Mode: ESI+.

dict(id="S1", chargeState="1+", precMz=263.1610, mz=[263.1638, 225.0461, 199.1516, 178.0598, 177.0546, 172.0967, 159.0845, 158.0812, 145.0284, 87.0447], relInt=[11, 6, 9, 7, 47, 14, 11, 100, 23, 18], ion=["C11H23N2O5+ precursor", "", "", "", "", "C8H14NO3+ (C3H9NO2 lost)", "", "C7H12NO3+ (C4H11NO2 lost)", "", "C4H7O2+ (C7H16N2O3 lost)"])
ID: Ion formula probably C11H23N2O5+. A better scan would help confirm this. Confidence 0.75. Observed at 3.9 min.

dict(id="S2", chargeState="1+", precMz=287.1410, mz=[232.0854, 231.0781, 220.9346, 176.0190, 175.0155, 90.9772], relInt=[3, 26, 6, 8, 100, 15], ion=["", "C10H16O4P+ (C4H8 lost)", "", "", "C6H8O4P+ (C8H16 lost)", ""])
ID: Ion formula probably C14H24O4P+. Confidence 0.64. Observed at 4.0 min.
Candidates for C14H23O4P [M+H]+, with the chance of each: dibutyl phenyl phosphate, CCCCOP(=O)(OCCCC)Oc1ccccc1 (0.38) | something else (0.62)

dict(id="S3", chargeState="1+", precMz=467.1314, mz=[467.1306, 447.4414, 273.0779, 251.0921, 177.0558, 145.0302, 101.0607, 82.0001, 81.0711], relInt=[100, 1, 4, 7, 3, 1, 1, 1, 1], ion=["C23H24NaO9+ precursor", "", "", "C13H15O5+", "C10H9O3+", "", "C5H9O2+", "", ""])
ID: Tentatively Diferuloyl glycerol, COc1cc(C=CC(=O)OCC(O)COC(=O)C=Cc2ccc(O)c(OC)c2)ccc1O (C23H24O9, [M+Na]+). Class: Cinnamic acids and derivatives. Another ion of the same compound would help confirm this. Confidence 0.57. Observed at 4.0 min.

dict(id="S4", chargeState="1+", precMz=525.1400, mz=[525.1393, 332.0835, 331.0807, 330.0720, 329.0651, 315.0490, 312.0626, 299.0549, 284.0676, 151.0410], relInt=[68, 13, 100, 27, 53, 18, 18, 44, 47, 18], ion=["C27H25O11+ precursor", "", "C17H15O7+ (C10H10O4 lost)", "", "C17H13O7+ (C10H12O4 lost)", "", "C17H12O6+•", "C16H11O6+", "C16H12O5+•", ""])
ID: Ion C27H25O11+, likely [M+H]+ of C27H24O11; structure open. Confidence 0.81. Observed at 4.0 min.
Candidates for C27H24O11 [M+H]+, with the chance of each: COc1cc(C(=O)C(CO)Oc2c(OC)cc(-c3cc(=O)c4c(O)cc(O)cc4o3)cc2OC)ccc1O (in silico) (0.20) | something else (0.80)

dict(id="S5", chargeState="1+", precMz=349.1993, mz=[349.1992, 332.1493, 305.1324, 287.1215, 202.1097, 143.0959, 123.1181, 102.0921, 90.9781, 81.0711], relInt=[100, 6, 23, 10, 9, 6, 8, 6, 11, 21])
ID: Ion formula C18H30NaO5+; adduct and structure open. Another ion of the same compound would help confirm this. Observed at 4.0 min.

dict(id="S6", chargeState="1+", precMz=547.1212, mz=[547.1199, 353.0658, 352.0547, 246.0303, 241.9499, 218.0592, 217.0503, 201.0552, 187.0391, 147.0458], relInt=[100, 19, 57, 4, 4, 17, 4, 23, 7, 6], ion=["C27H24NaO11+ precursor", "C19H13O7+ (C8H11NaO4 lost)", "C17H13NaO7+•", "", "", "", "C12H9O4+", "C12H9O3+", "C11H7O3+", ""])
ID: Ion C27H24NaO11+, likely [M+Na]+ of C27H24O11; structure open. A better scan would help confirm this. Confidence 0.90. Observed at 4.0 min.

dict(id="S7", chargeState="1+", precMz=238.1440, mz=[238.1436, 181.1229, 179.1262, 178.1227, 172.0968, 158.0813, 137.0963, 136.1121, 109.0652, 87.0446], relInt=[77, 4, 14, 100, 53, 13, 5, 6, 5, 31], ion=["C13H20NO3+ precursor", "C11H17O2+ (C2H3NO lost)", "", "C11H16NO+ (C2H4O2 lost)", "C8H14NO3+ (C5H6 lost)", "C7H12NO3+ (C6H8 lost)", "C9H13O+ (C4H7NO2 lost)", "C9H14N+ (C4H6O3 lost)", "C7H9O+ (C6H11NO2 lost)", "C4H7O2+ (C9H13NO lost)"])
ID: Ion C13H20NO3+, likely [M+H]+ of C13H19NO3; structure open. Confidence 0.82. Observed at 4.0 min.
Candidates for C13H19NO3 [M+H]+, with the chance of each: CC(=O)OCCN1C2C=CC1C(C)C(=O)C2C (0.11) | something else (0.89)

dict(id="S8", chargeState="1+", precMz=445.1879, mz=[177.0545, 149.0598, 147.0653, 135.0822, 133.0650, 129.0563, 120.0891, 119.0858, 111.0458, 107.0870], relInt=[10, 14, 9, 8, 40, 5, 11, 100, 4, 5], ion=["C10H9O3+", "C9H9O2+", "C6H11O4+", "", "C9H9O+", "", "", "C9H11+", "", ""])
ID: Ion C24H29O8+, likely [M+H]+ of C24H28O8; structure open. Confidence 0.75. Observed at 4.0 min.

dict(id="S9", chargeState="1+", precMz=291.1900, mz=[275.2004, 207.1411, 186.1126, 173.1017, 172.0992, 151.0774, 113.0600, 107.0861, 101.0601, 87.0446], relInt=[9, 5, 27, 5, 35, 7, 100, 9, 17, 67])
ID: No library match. No formula scored well. Small ions: 113.0600 C6H9O2+, 107.0861 C8H11+, 101.0601 C5H9O2+, 87.0446 C4H7O2+. Observed at 4.1 min.

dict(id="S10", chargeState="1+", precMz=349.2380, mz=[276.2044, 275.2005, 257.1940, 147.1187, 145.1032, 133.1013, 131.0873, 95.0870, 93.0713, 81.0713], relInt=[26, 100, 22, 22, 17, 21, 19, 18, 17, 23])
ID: Ion formula C21H33O4+; adduct and structure open. A better scan would help confirm this. Much of the strong signal is not assigned to this ion. Observed at 4.1 min.

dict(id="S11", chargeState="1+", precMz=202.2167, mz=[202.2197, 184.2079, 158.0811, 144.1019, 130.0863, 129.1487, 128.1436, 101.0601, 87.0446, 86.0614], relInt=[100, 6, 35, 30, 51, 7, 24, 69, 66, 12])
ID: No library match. No formula scored well. Small ions: 128.1436 C8H18N+. Observed at 4.1 min.

dict(id="S12", chargeState="1+", precMz=343.1884, mz=[343.1878, 244.1025, 243.0991, 199.0730, 187.0366, 143.0104, 125.0001, 101.0965, 98.9846, 83.0861], relInt=[14, 11, 100, 30, 11, 80, 32, 50, 78, 37], ion=["C14H32O7P+ precursor", "", "C8H20O6P+ (C6H12O lost)", "C6H16O5P+ (C8H16O2 lost)", "C4H12O6P+ (C10H20O lost)", "C2H8O5P+", "C2H6O4P+", "C6H13O+", "H4O4P+", "C6H11+"])
ID: Tentatively bis(2-butoxyethyl) 2-hydroxyethyl phosphate, CCCCOCCOP(=O)(OCCO)OCCOCCCC (C14H31O7P, [M+H]+). Class: Organic phosphoric acids and derivatives. Confidence 0.63. Observed at 4.1 min.
Candidates for C14H31O7P [M+H]+, with the chance of each: bis(2-butoxyethyl) 2-hydroxyethyl phosphate, CCCCOCCOP(=O)(OCCO)OCCOCCCC (0.63) | CCCCOCCOCCOP(=O)(O)OCCOCCCC (in silico) (0.05) | something else (0.32)

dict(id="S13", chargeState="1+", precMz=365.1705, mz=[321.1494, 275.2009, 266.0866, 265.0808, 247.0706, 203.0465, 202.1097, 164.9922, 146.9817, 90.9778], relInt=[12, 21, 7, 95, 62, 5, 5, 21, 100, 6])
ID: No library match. Tentative formulas, best first: C14H31NaO7P+ 0.45. Observed at 4.1 min.

dict(id="S14", chargeState="1+", precMz=388.2463, mz=[344.1978, 343.1879, 243.0991, 199.0763, 155.0702, 143.0124, 125.0003, 101.0965, 98.9857, 83.0861], relInt=[12, 66, 100, 12, 21, 36, 16, 23, 27, 18], ion=["", "C14H32O7P+ (C2H7N lost)", "C8H20O6P+ (C8H19NO lost)", "", "C8H11O3+", "", "C2H6O4P+", "C6H13O+", "", "C6H11+"])
ID: Ion C16H39NO7P+, likely [M+NH4]+ of C16H35O7P; structure open. Class: Organic phosphoric acids and derivatives. Confidence 0.83. Observed at 4.1 min.
Candidates for C16H35O7P [M+NH4]+, with the chance of each: CCCCOCCOP(=O)(OCCOCC)OCCOCCCC (in silico) (0.10) | something else (0.90)

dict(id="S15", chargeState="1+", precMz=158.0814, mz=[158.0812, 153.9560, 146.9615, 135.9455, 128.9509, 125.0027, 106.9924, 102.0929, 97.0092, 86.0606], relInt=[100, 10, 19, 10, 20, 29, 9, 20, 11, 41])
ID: Ion formula C7H12NO3+; adduct and structure open. Another ion of the same compound would help confirm this. Observed at 4.1 min.

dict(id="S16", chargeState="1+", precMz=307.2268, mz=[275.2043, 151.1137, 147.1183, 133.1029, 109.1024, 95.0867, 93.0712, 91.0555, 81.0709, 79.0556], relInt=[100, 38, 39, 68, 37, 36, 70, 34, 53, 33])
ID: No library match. No formula scored well. Observed at 4.1 min.

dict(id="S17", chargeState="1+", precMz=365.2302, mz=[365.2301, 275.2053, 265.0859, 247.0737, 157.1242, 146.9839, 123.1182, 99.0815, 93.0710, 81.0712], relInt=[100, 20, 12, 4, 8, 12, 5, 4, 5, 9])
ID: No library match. No formula scored well. Observed at 4.2 min.

dict(id="S18", chargeState="1+", precMz=194.1177, mz=[194.1176, 178.0525, 150.0550, 149.1328, 136.0477, 135.0441, 131.9746, 113.9640, 93.0704, 81.0705], relInt=[100, 23, 15, 9, 8, 62, 8, 8, 7, 8], ion=["C11H16NO2+ precursor", "", "C8H8NO2+ (C3H8 lost)", "", "", "C8H7O2+ (C3H9N lost)", "", "", "C7H9+ (C4H7NO2 lost)", "C6H9+ (C5H7NO2 lost)"])
ID: Ion C11H16NO2+, likely [M+H]+ of C11H15NO2; structure open. Confidence 0.86. Observed at 4.2 min.

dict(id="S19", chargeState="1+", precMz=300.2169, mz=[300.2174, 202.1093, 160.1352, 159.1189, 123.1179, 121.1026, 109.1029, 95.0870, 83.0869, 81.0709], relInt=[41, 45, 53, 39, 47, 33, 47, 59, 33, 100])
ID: Ion formula probably C16H30NO4+. Observed at 4.2 min.

dict(id="S20", chargeState="1+", precMz=880.2872, mz=[345.0966, 303.0859, 285.0756, 178.0578, 177.0545, 169.0495, 145.0284, 127.0391, 109.0287], relInt=[8, 5, 3, 11, 100, 16, 15, 9, 16], ion=["C18H17O7+", "C16H15O6+", "", "", "C10H9O3+", "C8H9O4+", "C9H5O2+", "C6H7O3+", "C6H5O2+"])
ID: Tentatively COc1cc(C=CC(=O)OCC2OC(COC(C)=O)(OC3OC(COC(C)=O)C(O)C(OC(C)=O)C3OC(C)=O)C(OC(=O)C=Cc3ccc(O)c(OC)c3)C2O)ccc1O or a related isomer (C40H46O21, [M+NH4]+). Class: Carboxylic acids and derivatives. Confidence 0.53. Observed at 4.2 min.
Candidates for C40H46O21 [M+NH4]+, with the chance of each: COc1cc(C=CC(=O)OCC2OC(COC(C)=O)(OC3OC(COC(C)=O)C(OC(C)=O)C(O)C3OC(C)=O)C(OC(=O)C=Cc3ccc(O)c(OC)c3)C2O)ccc1O (0.30) | COc1cc(C=CC(=O)OCC2OC(COC(C)=O)(OC3OC(COC(C)=O)C(O)C(OC(C)=O)C3OC(C)=O)C(OC(=O)C=Cc3ccc(O)c(OC)c3)C2O)ccc1O (0.19) | COc1cc(C=CC(=O)OCC2OC(COC(C)=O)(OC3OC(COC(C)=O)C(OC(C)=O)C(OC(C)=O)C3O)C(OC(=O)C=Cc3ccc(O)c(OC)c3)C2O)ccc1O (0.09) | something else (0.42)

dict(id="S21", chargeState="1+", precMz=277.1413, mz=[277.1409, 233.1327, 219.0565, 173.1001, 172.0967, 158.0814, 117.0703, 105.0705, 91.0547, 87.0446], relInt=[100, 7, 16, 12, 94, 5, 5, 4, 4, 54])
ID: Ion formula probably C14H22NaO4+. Another ion of the same compound would help confirm this. Observed at 4.2 min.

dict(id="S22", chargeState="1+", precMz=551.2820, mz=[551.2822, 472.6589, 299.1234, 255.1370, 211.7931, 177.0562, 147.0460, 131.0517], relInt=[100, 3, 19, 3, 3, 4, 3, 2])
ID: Ion formula probably C27H44NaO10+. A better scan would help confirm this. Observed at 4.2 min.

dict(id="S23", chargeState="1+", precMz=225.1964, mz=[225.1961, 209.1564, 158.0834, 143.1181, 101.1170, 100.1125, 95.0869, 90.9771, 83.0861, 81.0714], relInt=[100, 2, 8, 7, 2, 38, 2, 8, 5, 2], ion=["C13H25N2O+ precursor", "", "", "C7H15N2O+ (C6H10 lost)", "", "C6H14N+ (C7H11NO lost)", "", "", "C6H11+ (C7H14N2O lost)", ""])
ID: [M+H]+ of C13H24N2O; probably Dicyclohexylurea, O=C(NC1CCCCC1)NC1CCCCC1 or a near isomer. Confidence 0.78. Observed at 4.2 min.
Candidates for C13H24N2O [M+H]+, with the chance of each: Dicyclohexylurea, O=C(NC1CCCCC1)NC1CCCCC1 (0.49) | something else (0.51)

dict(id="S24", chargeState="1+", precMz=469.1837, mz=[469.1830, 320.1231, 319.1156, 247.0097, 134.0683, 133.0649, 123.1183, 123.0220, 87.0453, 81.0347], relInt=[100, 3, 20, 4, 6, 50, 2, 2, 4, 2], ion=["C24H30NaO8+ precursor", "", "C15H20NaO6+ (C9H10O2 lost)", "", "", "C9H9O+", "", "", "", ""])
ID: Ion formula probably C24H30NaO8+. A better scan would help confirm this. Confidence 0.76. Observed at 4.2 min.

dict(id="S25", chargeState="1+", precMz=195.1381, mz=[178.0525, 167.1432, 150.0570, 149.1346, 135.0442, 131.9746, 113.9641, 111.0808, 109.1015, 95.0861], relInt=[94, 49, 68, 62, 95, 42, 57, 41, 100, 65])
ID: Ion C12H19O2+, likely [M+H]+ of C12H18O2; structure open. Observed at 4.2 min.

dict(id="S26", chargeState="1+", precMz=297.1333, mz=[297.1309, 256.1905, 255.1631, 255.1366, 238.1840, 195.1381, 182.1204, 134.0700, 133.0649, 109.1030], relInt=[12, 29, 15, 13, 12, 35, 8, 11, 100, 8], ion=["C15H21O6+ precursor", "", "", "", "", "C12H19O2+ (C3H2O4 lost)", "", "", "C9H9O+ (C6H12O5 lost)", ""])
ID: Ion formula C15H21O6+; adduct and structure open. A better scan would help confirm this. Confidence 0.93. Observed at 4.2 min.

dict(id="S27", chargeState="1+", precMz=186.1127, mz=[186.1125, 181.9504, 163.9424, 101.0601, 88.0221, 87.0446, 86.0613, 84.9603, 84.0449, 83.0861], relInt=[34, 8, 8, 100, 25, 57, 8, 13, 9, 13], ion=["C9H16NO3+ precursor", "", "", "C5H9O2+ (C4H7NO lost)", "", "C4H7O2+ (C5H9NO lost)", "", "", "C4H6NO+ (C5H10O2 lost)", "C6H11+ (C3H5NO3 lost)"])
ID: Ion formula probably C9H16NO3+. Confidence 0.78. Observed at 4.3 min.

dict(id="S28", chargeState="1+", precMz=254.0999, mz=[254.0994, 232.9282, 195.1380, 186.1122, 173.1000, 172.0968, 139.0759, 109.1015, 101.0600, 87.0446], relInt=[15, 6, 45, 11, 10, 100, 6, 10, 6, 54], ion=["C10H17NNaO5+ precursor", "", "", "C9H16NO3+ (CHNaO2 lost)", "", "C8H14NO3+ (C2H3NaO2 lost)", "C8H11O2+ (C2H6NNaO3 lost)", "C8H13+ (C2H4NNaO5 lost)", "C5H9O2+ (C5H8NNaO3 lost)", "C4H7O2+ (C6H10NNaO3 lost)"])
ID: Ion C10H17NNaO5+, likely [M+Na]+ of C10H17NO5; structure open. Confidence 0.75. Observed at 4.3 min.
Candidates for C10H17NO5 [M+Na]+, with the chance of each: 2-[acetyl(2-acetyloxyethyl)amino]ethyl acetate, CC(=O)OCCN(CCOC(C)=O)C(C)=O (0.38) | something else (0.62)

dict(id="S29", chargeState="1+", precMz=207.1381, mz=[207.1380, 171.1167, 149.0600, 147.1167, 143.9969, 102.9707, 93.0703, 91.0547, 84.9603, 79.0549], relInt=[31, 22, 19, 38, 37, 23, 74, 27, 100, 28], ion=["C13H19O2+ precursor", "C13H15+ (2 H2O lost)", "C9H9O2+ (C4H10 lost)", "C11H15+ (C2H4O2 lost)", "", "", "C7H9+ (C6H10O2 lost)", "C7H7+ (C6H12O2 lost)", "", "C6H7+ (C7H12O2 lost)"])
ID: Ion formula C13H19O2+; adduct and structure open. Confidence 0.99. Observed at 4.3 min.

dict(id="S30", chargeState="1+", precMz=245.1741, mz=[186.1127, 181.1587, 173.1325, 172.0969, 163.1482, 124.0874, 114.0917, 101.0601, 87.0446, 81.0704], relInt=[31, 17, 17, 57, 35, 22, 21, 52, 100, 20], ion=["", "C12H21O+ (CH2O2 + H2O lost)", "C13H17+ (H8O4 lost)", "", "C12H19+ (CH6O4 lost)", "", "", "C5H9O2+ (C8H16O2 lost)", "C4H7O2+ (C9H18O2 lost)", "C6H9+ (C7H16O4 lost)"])
ID: Ion formula probably C13H25O4+. Another ion of the same compound would help confirm this. Confidence 0.90. Observed at 4.3 min.

dict(id="S31", chargeState="1+", precMz=585.3392, mz=[585.3380, 372.2275, 371.2172, 324.2170, 217.1261, 216.1230, 202.1075, 159.0652, 123.1171, 81.0713], relInt=[38, 9, 28, 11, 12, 100, 23, 27, 36, 17], ion=["C29H49N2O10+ precursor", "", "C18H31N2O6+", "C18H30NO4+", "", "C10H18NO4+", "C9H16NO4+", "C7H11O4+", "C9H15+", ""])
ID: Ion formula probably C29H49N2O10+. Confidence 0.58. Observed at 4.4 min.

dict(id="S32", chargeState="1+", precMz=271.2745, mz=[271.2742, 254.2476, 241.2354, 240.2321, 240.2102, 215.0866, 159.0207, 109.1028, 99.0456, 95.0870], relInt=[37, 14, 21, 100, 6, 4, 12, 4, 10, 5], ion=["C16H35N2O+ precursor", "C16H32NO+ (NH3 lost)", "", "C15H30NO+ (CH5N lost)", "", "", "", "", "", ""])
ID: Tentatively putrescine-C12:0, CCCCCCCCCCCC(=O)NCCCCN or a related isomer (C16H34N2O, [M+H]+). A better scan would help confirm this. Confidence 0.52. Observed at 4.4 min.

dict(id="S33", chargeState="1+", precMz=200.1072, mz=[200.1069, 185.0834, 183.0806, 128.9509, 128.1435, 110.0558, 109.0526, 108.0447, 107.0739, 106.0655], relInt=[100, 1, 1, 1, 2, 1, 17, 7, 2, 6], ion=["C13H14NO+ precursor", "", "C13H11O+ (NH3 lost)", "", "", "", "C6H7NO+•", "C6H6NO+ (C7H8 lost)", "C7H9N+•", "C7H8N+ (C6H6O lost)"])
ID: Ion C13H14NO+, likely [M+H]+ of C13H13NO; structure open. Class: Benzene and substituted derivatives. Confidence 0.99. Observed at 4.4 min.
Candidates for C13H13NO [M+H]+, with the chance of each: p-(p-Toluidino)phenol, Cc1ccc(Nc2ccc(O)cc2)cc1 (0.16) | 4-(2-methylanilino)phenol, Cc1ccccc1Nc1ccc(O)cc1 (0.03) | something else (0.81)

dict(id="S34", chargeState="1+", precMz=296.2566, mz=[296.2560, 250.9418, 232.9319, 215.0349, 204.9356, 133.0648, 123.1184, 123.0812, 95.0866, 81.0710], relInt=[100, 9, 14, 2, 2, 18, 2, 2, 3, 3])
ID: Ion formula probably C16H35NNaO2+. Another ion of the same compound would help confirm this. Observed at 4.4 min.

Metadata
Source: Zea mays
Acquired on: Q-Exactive
Method: Q-Exactive LC-MS/MS
Health: infected
Study: 3D-Maize I
Tags: Maize, Metabolomics, LC-MS/MS
